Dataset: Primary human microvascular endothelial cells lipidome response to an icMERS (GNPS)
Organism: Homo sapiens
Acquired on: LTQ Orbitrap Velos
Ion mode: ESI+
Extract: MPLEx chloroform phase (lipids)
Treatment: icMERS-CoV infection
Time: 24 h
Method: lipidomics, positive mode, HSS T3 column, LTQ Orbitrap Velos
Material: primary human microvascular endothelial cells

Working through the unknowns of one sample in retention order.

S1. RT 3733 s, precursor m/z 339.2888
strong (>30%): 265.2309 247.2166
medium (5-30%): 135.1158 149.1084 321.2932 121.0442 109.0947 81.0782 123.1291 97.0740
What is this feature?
Composition C21H39O3+; not identified further. This scan alone may not settle the call. Some main peaks are unassigned, so the spectrum may be mixed.

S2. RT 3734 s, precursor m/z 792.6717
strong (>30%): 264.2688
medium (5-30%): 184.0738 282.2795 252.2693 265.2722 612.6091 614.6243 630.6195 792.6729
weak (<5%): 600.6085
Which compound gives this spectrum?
Probably HexCer 42:2;O2, C48H91NO8, as [M+H-H2O]+.
Peak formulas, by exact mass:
  792.6729 precursor
  630.6195 C42H80NO2+
  614.6243 C42H80NO+
  612.6091 C42H78NO+
  282.2795 C18H36NO+
  264.2688 C18H34N+
  252.2693 C17H34N+
  184.0738 C9H12O4+•

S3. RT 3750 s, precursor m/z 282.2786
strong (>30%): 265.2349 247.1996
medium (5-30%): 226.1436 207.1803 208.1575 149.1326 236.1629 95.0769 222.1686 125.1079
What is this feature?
Tentative composition C18H36NO+.
